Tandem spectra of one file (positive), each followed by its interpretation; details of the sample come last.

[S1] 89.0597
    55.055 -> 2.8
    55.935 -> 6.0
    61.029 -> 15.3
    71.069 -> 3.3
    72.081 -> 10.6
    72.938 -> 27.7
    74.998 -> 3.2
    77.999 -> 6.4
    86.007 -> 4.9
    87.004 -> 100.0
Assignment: Ion formula C4H9O2+; adduct and structure open. This scan alone may not settle the call. Some main peaks are unassigned, so the spectrum may be mixed. The spectrum may be mixed. Retention time: 3.1 min. Energy setting: 30.

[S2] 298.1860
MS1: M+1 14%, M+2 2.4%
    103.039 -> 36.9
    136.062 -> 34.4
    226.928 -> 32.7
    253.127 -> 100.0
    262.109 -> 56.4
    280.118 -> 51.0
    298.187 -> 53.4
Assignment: Ion formula C12H28NO7+; adduct and structure open. This scan alone may not settle the call. Retention time: 3.1 min. Energy setting: 30.

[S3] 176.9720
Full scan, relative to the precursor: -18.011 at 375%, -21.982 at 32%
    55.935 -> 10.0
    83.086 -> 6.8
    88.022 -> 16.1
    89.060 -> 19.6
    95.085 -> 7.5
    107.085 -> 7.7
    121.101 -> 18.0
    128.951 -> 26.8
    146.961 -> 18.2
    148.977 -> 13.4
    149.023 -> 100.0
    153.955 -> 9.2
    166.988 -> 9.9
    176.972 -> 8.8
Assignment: Likely inorganic or metal-containing ion. Confidence 0.80. Retention time: 3.1 min. Energy setting: 30.

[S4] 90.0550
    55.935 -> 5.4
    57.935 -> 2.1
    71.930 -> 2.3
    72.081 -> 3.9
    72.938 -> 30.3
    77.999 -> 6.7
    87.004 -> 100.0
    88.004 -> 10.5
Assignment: Ion formula C3H8NO2+; adduct and structure open. Some main peaks are unassigned, so the spectrum may be mixed. Retention time: 3.1 min. Energy setting: 30.

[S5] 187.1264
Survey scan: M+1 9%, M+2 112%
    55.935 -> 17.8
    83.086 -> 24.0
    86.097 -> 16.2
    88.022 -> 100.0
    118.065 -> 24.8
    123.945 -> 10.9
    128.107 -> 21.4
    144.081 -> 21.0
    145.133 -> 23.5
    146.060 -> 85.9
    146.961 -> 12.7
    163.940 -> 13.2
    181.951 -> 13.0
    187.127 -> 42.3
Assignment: Ion formula C9H19N2S+; adduct and structure open. This scan alone may not settle the call. Some main peaks are unassigned, so the spectrum may be mixed. Retention time: 3.1 min. Energy setting: 30.

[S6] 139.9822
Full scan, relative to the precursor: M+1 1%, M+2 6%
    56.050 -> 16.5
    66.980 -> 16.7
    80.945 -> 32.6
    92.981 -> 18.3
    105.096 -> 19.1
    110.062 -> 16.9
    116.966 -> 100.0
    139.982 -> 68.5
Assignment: Likely inorganic or metal-containing ion. Confidence 0.65. Retention time: 3.1 min. Energy setting: 30.

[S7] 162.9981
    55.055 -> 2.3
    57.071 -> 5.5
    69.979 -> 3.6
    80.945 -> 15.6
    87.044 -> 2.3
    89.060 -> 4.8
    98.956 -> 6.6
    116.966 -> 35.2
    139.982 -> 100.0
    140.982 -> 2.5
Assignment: Likely inorganic or metal-containing ion. Confidence 0.80. The spectrum may be mixed. Retention time: 3.1 min. Energy setting: 30.

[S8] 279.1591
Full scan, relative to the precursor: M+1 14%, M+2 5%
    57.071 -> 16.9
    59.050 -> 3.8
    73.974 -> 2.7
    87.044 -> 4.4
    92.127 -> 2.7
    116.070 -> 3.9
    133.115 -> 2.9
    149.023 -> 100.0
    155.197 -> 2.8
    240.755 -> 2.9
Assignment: Likely formula C16H22O4 ([M+H]+, ion C16H23O4+). Confidence 0.95. Retention time: 3.1 min. Energy setting: 30.
Peak formulas, by exact mass: 57.071 = C4H9+ | 87.044 = C4H7O2+ | 149.023 = C8H5O3+
Structure candidates for C16H22O4 [M+H]+, most likely first: Dibutyl phthalate, CCCCOC(=O)c1ccccc1C(=O)OCCCC 0.30 | Diisobutyl phthalate, CC(C)COC(=O)c1ccccc1C(=O)OCC(C)C 0.07 | something else 0.63

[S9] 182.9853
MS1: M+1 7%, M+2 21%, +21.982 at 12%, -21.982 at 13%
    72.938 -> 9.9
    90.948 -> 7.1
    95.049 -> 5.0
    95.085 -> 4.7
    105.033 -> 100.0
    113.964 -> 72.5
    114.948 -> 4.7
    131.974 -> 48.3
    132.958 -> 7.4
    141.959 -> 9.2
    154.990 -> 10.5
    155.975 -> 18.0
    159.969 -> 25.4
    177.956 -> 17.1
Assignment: Likely inorganic or metal-containing ion. Confidence 0.80. Retention time: 3.2 min. Energy setting: 30.

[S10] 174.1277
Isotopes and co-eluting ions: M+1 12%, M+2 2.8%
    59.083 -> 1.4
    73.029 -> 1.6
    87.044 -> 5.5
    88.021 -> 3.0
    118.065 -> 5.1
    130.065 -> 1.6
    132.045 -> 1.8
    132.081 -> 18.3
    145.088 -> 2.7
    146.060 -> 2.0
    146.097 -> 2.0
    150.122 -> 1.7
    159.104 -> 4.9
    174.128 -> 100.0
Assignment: Tentatively 2,2,4-Trimethyl-1,2-dihydroquinoline, CC1=CC(C)(C)Nc2ccccc21 (C12H15N, [M+H]+). Confidence 0.63. Retention time: 3.2 min. Energy setting: 30.
Peak formulas, by exact mass: 118.065 = C8H8N+ (loss of C4H8) | 130.065 = C9H8N+ (loss of C3H8) | 132.081 = C9H10N+ (loss of C3H6) | 145.088 = C10H11N+• | 146.097 = C10H12N+ (loss of C2H4) | 159.104 = C11H13N+• | 174.128 = C12H16N+ (precursor)
Structure candidates for C12H15N [M+H]+, most likely first: 2,2,4-Trimethyl-1,2-dihydroquinoline, CC1=CC(C)(C)Nc2ccccc21 0.63 | something else 0.37

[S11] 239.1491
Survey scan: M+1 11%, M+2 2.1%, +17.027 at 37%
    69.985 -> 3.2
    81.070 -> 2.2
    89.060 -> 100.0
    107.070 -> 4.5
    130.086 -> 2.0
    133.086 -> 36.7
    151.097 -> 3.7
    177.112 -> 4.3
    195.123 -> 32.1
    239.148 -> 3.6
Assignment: Likely pentaethylene glycol, OCCOCCOCCOCCOCCO (C10H22O6, [M+H]+). Confidence 0.89. Retention time: 3.2 min. Energy setting: 30.
Peak formulas, by exact mass: 89.060 = C4H9O2+ (piece *CCOCCO) | 107.070 = C4H11O3+ (piece *OCCOCCO) | 177.112 = C8H17O4+ (piece *CCOCCOCCOCCO) | 195.123 = C8H19O5+ (loss of C2H4O) | 239.148 = C10H23O6+ (precursor)
Structure candidates for C10H22O6 [M+H]+, most likely first: pentaethylene glycol, OCCOCCOCCOCCOCCO 0.89 | something else 0.11

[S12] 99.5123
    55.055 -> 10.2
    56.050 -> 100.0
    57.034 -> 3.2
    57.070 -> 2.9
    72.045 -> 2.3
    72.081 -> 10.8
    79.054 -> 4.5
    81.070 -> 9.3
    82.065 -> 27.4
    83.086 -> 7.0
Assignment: Unknown. The spectrum may be mixed. Retention time: 3.2 min. Energy setting: 30.

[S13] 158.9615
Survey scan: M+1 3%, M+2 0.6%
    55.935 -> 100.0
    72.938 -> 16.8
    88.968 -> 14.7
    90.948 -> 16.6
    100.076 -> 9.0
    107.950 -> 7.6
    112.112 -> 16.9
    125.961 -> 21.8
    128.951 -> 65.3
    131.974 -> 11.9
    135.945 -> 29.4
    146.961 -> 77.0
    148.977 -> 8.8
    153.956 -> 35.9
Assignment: Likely inorganic or metal-containing ion. Confidence 0.80. Retention time: 3.2 min. Energy setting: 30.

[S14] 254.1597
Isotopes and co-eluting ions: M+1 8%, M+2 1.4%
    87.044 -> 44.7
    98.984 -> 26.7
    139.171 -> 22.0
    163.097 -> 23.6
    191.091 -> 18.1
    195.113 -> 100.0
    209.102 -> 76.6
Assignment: Losses from the precursor: C2H7N to 209.102, C3H9NO2 to 163.097. Retention time: 3.3 min. Energy setting: 30.

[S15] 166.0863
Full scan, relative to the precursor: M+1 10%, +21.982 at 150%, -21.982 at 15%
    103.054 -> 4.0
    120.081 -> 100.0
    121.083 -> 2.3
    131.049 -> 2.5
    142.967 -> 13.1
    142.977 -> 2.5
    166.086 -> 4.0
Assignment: Tentatively Phenylalanine, NC(Cc1ccccc1)C(=O)O (C9H11NO2, [M+H]+). Likely class: Carboxylic acids and derivatives. Confidence 0.56. Retention time: 3.3 min. Energy setting: 30.
Peak formulas, by exact mass: 120.081 = C8H10N+ (loss of CH2O2) | 166.086 = C9H12NO2+ (precursor)
Structure candidates for C9H11NO2 [M+H]+, most likely first: Phenylalanine, NC(Cc1ccccc1)C(=O)O 0.56 | something else 0.44

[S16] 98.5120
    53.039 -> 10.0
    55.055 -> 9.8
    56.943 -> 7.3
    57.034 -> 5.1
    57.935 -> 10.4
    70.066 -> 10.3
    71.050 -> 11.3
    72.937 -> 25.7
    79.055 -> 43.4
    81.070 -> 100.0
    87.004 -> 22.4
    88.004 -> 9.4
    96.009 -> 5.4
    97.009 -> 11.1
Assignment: Not annotated. Retention time: 3.3 min. Energy setting: 30.

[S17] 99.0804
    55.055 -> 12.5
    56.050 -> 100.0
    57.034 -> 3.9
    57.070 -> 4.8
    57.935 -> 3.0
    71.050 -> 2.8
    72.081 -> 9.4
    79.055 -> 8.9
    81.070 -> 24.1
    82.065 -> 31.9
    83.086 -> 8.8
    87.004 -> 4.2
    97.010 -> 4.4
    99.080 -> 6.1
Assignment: Likely formula C6H10O ([M+H]+, ion C6H11O+). Some main peaks are unassigned, so the spectrum may be mixed. The spectrum may be mixed. Retention time: 3.3 min. Energy setting: 30.

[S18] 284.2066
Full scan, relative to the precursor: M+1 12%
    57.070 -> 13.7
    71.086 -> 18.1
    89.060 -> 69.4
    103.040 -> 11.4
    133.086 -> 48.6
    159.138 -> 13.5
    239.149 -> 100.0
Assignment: Likely formula C12H26O6 ([M+NH4]+, ion C12H30NO6+). Likely class: Organooxygen compounds. This scan alone may not settle the call. Confidence 0.86. Retention time: 3.3 min. Energy setting: 30.
Peak formulas, by exact mass: 57.070 = C4H9+ | 71.086 = C5H11+ | 89.060 = C4H9O2+ | 103.040 = C4H7O3+ | 159.138 = C9H19O2+ | 239.149 = C10H23O6+ (loss of C2H7N)
Structure candidates for C12H26O6 [M+NH4]+, most likely first: 3,6,9,12,15-Pentaoxaheptadecan-1-ol, CCOCCOCCOCCOCCOCCO 0.49 | something else 0.51

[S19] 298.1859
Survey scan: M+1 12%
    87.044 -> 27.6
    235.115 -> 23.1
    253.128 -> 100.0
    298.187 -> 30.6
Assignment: Likely formula C12H24O7 ([M+NH4]+, ion C12H28NO7+). This scan alone may not settle the call. Confidence 0.91. Retention time: 3.3 min. Energy setting: 30.
Peak formulas, by exact mass: 87.044 = C4H7O2+ | 253.128 = C10H21O7+ (loss of C2H7N) | 298.187 = C12H28NO7+ (precursor)
Structure candidates for C12H24O7 [M+NH4]+, most likely first: CCOC(=O)COCCOCCOCCOCCO 0.43 | something else 0.57

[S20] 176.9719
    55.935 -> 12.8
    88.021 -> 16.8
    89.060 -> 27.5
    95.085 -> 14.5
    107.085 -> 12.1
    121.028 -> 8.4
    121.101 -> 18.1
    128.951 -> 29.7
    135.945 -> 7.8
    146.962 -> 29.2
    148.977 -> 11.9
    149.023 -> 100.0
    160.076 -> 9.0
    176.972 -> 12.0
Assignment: Likely inorganic or metal-containing ion. Confidence 0.80. The spectrum may be mixed. Retention time: 3.3 min. Energy setting: 30.

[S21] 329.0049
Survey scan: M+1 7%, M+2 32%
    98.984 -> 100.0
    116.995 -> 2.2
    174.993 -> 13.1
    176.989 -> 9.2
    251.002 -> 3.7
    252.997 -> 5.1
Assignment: Best ion formula, uncertain: C9H19Cl3O4P+. What was isolated is the M+2 isotope of that ion. Confidence 0.78. Retention time: 3.4 min. Energy setting: 30.

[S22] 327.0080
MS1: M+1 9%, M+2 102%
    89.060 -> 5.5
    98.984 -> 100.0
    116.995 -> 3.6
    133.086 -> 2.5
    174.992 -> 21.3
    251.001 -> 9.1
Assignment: Best ion formula, uncertain: C9H19Cl3O4P+. Confidence 0.80. Retention time: 3.4 min. Energy setting: 30.
Structure candidates for C9H18Cl3O4P [M+H]+, most likely first: Tris(2-chloropropyl) phosphate, CC(Cl)COP(=O)(OCC(C)Cl)OCC(C)Cl 0.19 | Tris(1-chloro-2-propyl)phosphate, CC(CCl)OP(=O)(OC(C)CCl)OC(C)CCl 0.17 | bis(1-chloropropan-2-yl) 2-chloropropyl phosphate, CC(Cl)COP(=O)(OC(C)CCl)OC(C)CCl 0.06 | 1-chloropropan-2-yl bis(2-chloropropyl) phosphate, CC(Cl)COP(=O)(OCC(C)Cl)OC(C)CCl 0.04 | Tris(3-chloropropyl) phosphate, O=P(OCCCCl)(OCCCCl)OCCCCl 0.04 | something else 0.50

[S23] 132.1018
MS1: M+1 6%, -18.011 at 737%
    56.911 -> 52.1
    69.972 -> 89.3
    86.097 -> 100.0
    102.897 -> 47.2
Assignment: Ion formula C6H14NO2+; adduct and structure open. May be an in-source fragment. Some main peaks are unassigned, so the spectrum may be mixed. Retention time: 3.4 min. Energy setting: 30.

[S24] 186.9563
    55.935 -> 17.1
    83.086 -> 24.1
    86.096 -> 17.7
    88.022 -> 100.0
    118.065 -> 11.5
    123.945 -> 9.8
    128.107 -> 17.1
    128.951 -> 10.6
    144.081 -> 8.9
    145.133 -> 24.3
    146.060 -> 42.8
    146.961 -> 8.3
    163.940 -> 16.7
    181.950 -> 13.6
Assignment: Likely iron adduct ion: FeC4H5NO4+. This scan alone may not settle the call. Confidence 0.95. The spectrum may be mixed. Retention time: 3.4 min. Energy setting: 30.

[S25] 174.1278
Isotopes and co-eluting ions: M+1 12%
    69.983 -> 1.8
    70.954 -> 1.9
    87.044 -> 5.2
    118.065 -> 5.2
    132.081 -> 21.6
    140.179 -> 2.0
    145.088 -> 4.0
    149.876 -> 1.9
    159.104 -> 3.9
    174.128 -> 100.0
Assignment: Tentatively 2,2,4-Trimethyl-1,2-dihydroquinoline, CC1=CC(C)(C)Nc2ccccc21 (C12H15N, [M+H]+). Likely class: Quinolines and derivatives. Confidence 0.63. Retention time: 3.5 min. Energy setting: 30.
Peak formulas, by exact mass: 118.065 = C8H8N+ (loss of C4H8) | 132.081 = C9H10N+ (loss of C3H6) | 145.088 = C10H11N+• | 159.104 = C11H13N+• | 174.128 = C12H16N+ (precursor)
Structure candidates for C12H15N [M+H]+, most likely first: 2,2,4-Trimethyl-1,2-dihydroquinoline, CC1=CC(C)(C)Nc2ccccc21 0.63 | something else 0.37

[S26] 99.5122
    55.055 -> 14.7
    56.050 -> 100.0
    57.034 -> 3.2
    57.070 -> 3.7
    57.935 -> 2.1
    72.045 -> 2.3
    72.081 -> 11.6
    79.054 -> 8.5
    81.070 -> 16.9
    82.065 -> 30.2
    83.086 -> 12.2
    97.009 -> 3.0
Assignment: Unassigned. The spectrum may be mixed. Retention time: 3.5 min. Energy setting: 30.

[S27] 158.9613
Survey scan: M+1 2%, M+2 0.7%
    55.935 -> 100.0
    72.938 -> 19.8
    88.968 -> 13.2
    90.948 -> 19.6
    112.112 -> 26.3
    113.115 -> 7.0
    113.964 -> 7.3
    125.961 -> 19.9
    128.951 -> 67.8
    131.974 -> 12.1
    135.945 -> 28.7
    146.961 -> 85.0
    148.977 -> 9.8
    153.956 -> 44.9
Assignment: Likely inorganic or metal-containing ion. Confidence 0.80. Retention time: 3.5 min. Energy setting: 30.

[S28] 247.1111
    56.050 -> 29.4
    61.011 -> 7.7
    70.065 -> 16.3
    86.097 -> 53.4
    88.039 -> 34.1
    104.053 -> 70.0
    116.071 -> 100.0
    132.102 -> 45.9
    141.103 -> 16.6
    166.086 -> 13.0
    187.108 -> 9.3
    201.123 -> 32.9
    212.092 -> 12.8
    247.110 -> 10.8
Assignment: [M+H]+ of C10H18N2O3S; a weak lead is Methionylproline, CSCCC(N)C(=O)N1CCCC1C(=O)O or something close to it. Confidence 0.69. The spectrum may be mixed. Retention time: 3.5 min. Energy setting: 30.
Peak formulas, by exact mass: 56.050 = C3H6N+ | 61.011 = C2H5S+ | 70.065 = C4H8N+ | 86.097 = C5H12N+ | 88.039 = C3H6NO2+ | 104.053 = C4H10NS+ | 116.071 = C5H10NO2+ | 132.102 = C6H14NO2+ | 141.103 = C7H13N2O+ | 166.086 = C9H12NO2+ (loss of CH7NOS) | 187.108 = C8H15N2O3+ (loss of C2H4S) | 201.123 = C9H17N2O3+ (loss of CH2S) | 247.110 = C10H19N2O3S+ (precursor)
Structure candidates for C10H18N2O3S [M+H]+, most likely first: Methionylproline, CSCCC(N)C(=O)N1CCCC1C(=O)O 0.69 | something else 0.31

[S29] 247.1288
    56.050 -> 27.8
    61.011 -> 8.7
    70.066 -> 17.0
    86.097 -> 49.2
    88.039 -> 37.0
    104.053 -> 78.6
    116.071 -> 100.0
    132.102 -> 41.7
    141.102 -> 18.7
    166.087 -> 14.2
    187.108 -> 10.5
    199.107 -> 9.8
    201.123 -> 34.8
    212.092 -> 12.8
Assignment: [M+H]+ of C10H18N2O5; a weak lead is Asp-Ile, CCC(C)C(NC(=O)C(N)CC(=O)O)C(=O)O or something close to it. Confidence 0.63. The spectrum may be mixed. Retention time: 3.5 min. Energy setting: 30.
Peak formulas, by exact mass: 56.050 = C3H6N+ | 70.066 = C4H8N+ | 86.097 = C5H12N+ | 88.039 = C3H6NO2+ | 116.071 = C5H10NO2+ | 132.102 = C6H14NO2+ | 141.102 = C7H13N2O+ | 166.087 = C9H12NO2+ (loss of CH7NO3) | 187.108 = C8H15N2O3+ (loss of C2H4O2) | 199.107 = C9H15N2O3+ (loss of CH4O2) | 201.123 = C9H17N2O3+ (loss of CH2O2) | 212.092 = C10H14NO4+ (loss of H2O + NH3)
Structure candidates for C10H18N2O5 [M+H]+, most likely first: Asp-Ile, CCC(C)C(NC(=O)C(N)CC(=O)O)C(=O)O 0.63 | aspartylleucine, CC(C)CC(NC(=O)C(N)CC(=O)O)C(=O)O 0.11 | something else 0.26

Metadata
Mass spectrometer: Thermo Scientific Q Exactive Plus
